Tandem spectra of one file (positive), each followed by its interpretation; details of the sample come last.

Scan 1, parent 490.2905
69.0701 / 72 [C5H9+], 70.0654 / 67 [C4H8N+], 81.0700 / 77 [C6H9+], 86.0964 / 999 [C5H12N+], 93.0699 / 36, 95.0856 / 91 [C7H11+], 105.0697 / 38, 107.0854 / 74 [C8H11+], 116.0705 / 255 [C5H10NO2+], 121.1012 / 77 [C9H13+], 133.1010 / 72 [C10H13+], 135.1163 / 35, 145.1007 / 38, 147.1168 / 40, 159.1172 / 116 [C12H15+], 161.1322 / 108 [C12H17+], 173.1328 / 79 [C13H17+], 187.1485 / 35, 229.1556 / 87, 234.1484 / 354 [C14H20NO2+], 262.1429 / 170 [C15H20NO3+], 441.3021 / 44
What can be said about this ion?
Likely formula C26H39N3O6 ([M+H]+, ion C26H40N3O6+). Retention 272 s.

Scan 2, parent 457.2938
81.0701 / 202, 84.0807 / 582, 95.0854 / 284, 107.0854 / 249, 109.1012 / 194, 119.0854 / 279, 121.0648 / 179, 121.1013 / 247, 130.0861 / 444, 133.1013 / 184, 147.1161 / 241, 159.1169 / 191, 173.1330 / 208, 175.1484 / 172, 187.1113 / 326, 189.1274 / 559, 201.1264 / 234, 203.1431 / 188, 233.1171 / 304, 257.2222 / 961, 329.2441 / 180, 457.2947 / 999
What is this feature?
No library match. No formula scored well. By mass alone: 173.1330 C13H17+, 159.1169 C12H15+, 147.1161 C11H15+, 133.1013 C10H13+, 130.0861 C6H12NO2+, 121.1013 C9H13+, 121.0648 C8H9O+, 119.0854 C9H11+, 109.1012 C8H13+, 107.0854 C8H11+, 95.0854 C7H11+, 84.0807 C5H10N+, 81.0701 C6H9+. Possible markers: 84.0807 (lysine or pipecolate immonium). Retention 273 s.

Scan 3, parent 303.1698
124.0757 / 60 [C7H10NO+], 148.0752 / 66 [C9H10NO+], 166.0859 / 146 [C9H12NO2+], 180.1019 / 66 [C10H14NO2+], 230.1413 / 54, 243.1487 / 999 [C15H19N2O+ (C2H4O2 lost)], 244.1525 / 62, 285.1596 / 52 [C17H21N2O2+ (H2O lost)], 287.1370 / 28, 303.1686 / 858 [precursor]
What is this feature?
Tentatively CCC1=C(C)C(=O)NC1=Cc1[nH]c(C)c(CCC(=O)O)c1C or a related isomer (C17H22N2O3, [M+H]+). Retention 273 s.
Structure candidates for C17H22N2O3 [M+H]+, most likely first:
  29% CCC1=C(C)C(=O)NC1=Cc1[nH]c(C)c(CCC(=O)O)c1C
  5% CCC1=C(CC)C(=Cc2[nH]cc(CCC(=O)O)c2C)NC1=O
  4% CCC1=C(C)C(=O)NC1=Cc1cc(C)c(CCCC(=O)O)[nH]1
  62% something else

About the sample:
Species: Mus musculus
Mass spectrometer: Q Exactive
Study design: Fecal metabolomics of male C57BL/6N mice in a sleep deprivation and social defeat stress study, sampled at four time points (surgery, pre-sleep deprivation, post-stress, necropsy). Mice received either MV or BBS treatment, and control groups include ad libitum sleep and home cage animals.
Material: stool
Method: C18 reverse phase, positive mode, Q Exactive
Sleep: sleep deprivation
Treatment: MV
Extract: methanol-water (1:1)
Strain: C57BL/6N
Latitude and longitude as deposited: 42.06 N, 87.67 W
Time: necropsy
Dataset: ONR Primary - Stool
Keywords: sleep, GNPS, ONR, Stool, Metabolomics
Accession: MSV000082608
